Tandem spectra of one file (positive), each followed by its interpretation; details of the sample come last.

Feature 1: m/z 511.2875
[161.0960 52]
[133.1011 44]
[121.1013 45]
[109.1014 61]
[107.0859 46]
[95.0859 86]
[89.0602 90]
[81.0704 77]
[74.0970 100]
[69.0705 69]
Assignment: Low-mass fragments fit 161.0960 C11H13O+, 109.1014 C8H13+, 107.0859 C8H11+, 95.0859 C7H11+, 89.0602 C4H9O2+, 81.0704 C6H9+, 74.0970 C4H12N+. Possible markers: 89.0602 (polyethylene glycol unit). Formula: undetermined. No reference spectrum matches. It comes off at 582 s.

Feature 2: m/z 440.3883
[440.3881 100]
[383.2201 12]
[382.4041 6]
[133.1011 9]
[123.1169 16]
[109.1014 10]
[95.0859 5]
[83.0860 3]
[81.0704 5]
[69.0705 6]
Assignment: Best ion formula, uncertain: C30H50NO+. It comes off at 584 s.
Possible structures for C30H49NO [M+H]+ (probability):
- 0.10 C=C(C)C1CCC2(C)CCC3(C)C(CCC4C5(C)CCC(=NO)C(C)(C)C5CCC43C)C12
- 0.04 CC(C)=CCC=C(C)C1CCC2(C)C1CCC1C3(C)CCC(=O)NC(C)(C)C3CCC12C
- 0.86 something else
Peak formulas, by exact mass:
- m/z 440.3881 C30H50NO+ precursor
- m/z 109.1014 C8H13+
- m/z 95.0859 C7H11+
- m/z 83.0860 C6H11+
- m/z 81.0704 C6H9+
- m/z 69.0705 C5H9+

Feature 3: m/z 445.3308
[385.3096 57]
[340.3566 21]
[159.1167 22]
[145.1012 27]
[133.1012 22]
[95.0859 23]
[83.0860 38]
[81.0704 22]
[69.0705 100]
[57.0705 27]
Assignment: Ion C28H45O4+, likely [M+H]+ of C28H44O4; structure open. It comes off at 582 s.
Possible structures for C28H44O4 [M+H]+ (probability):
- 0.13 CC(C)C(C)C=CC(C)C1CCC2C1(C)CCC1C23OOC2(CC(O)CCC12C)C1OC13
- 0.05 CC(C)C(C)C=CC(C)C1CCC2C1(C)CCC1C23OOC2(C=C3O)CC(O)CCC12C
- 0.82 something else
Peak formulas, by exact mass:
- m/z 385.3096 C26H41O2+
- m/z 95.0859 C7H11+
- m/z 83.0860 C6H11+
- m/z 81.0704 C6H9+
- m/z 69.0705 C5H9+
- m/z 57.0705 C4H9+

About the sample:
Source given for the study: environmental samples
MS platform: Q Exactive HF
Preparation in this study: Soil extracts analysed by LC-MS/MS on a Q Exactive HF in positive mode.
Setting: forest
Method: positive mode LC-MS/MS, Q Exactive HF
Material: forest soil
Title: Tuebingen Forest Soil Meta-Metabolome
Repository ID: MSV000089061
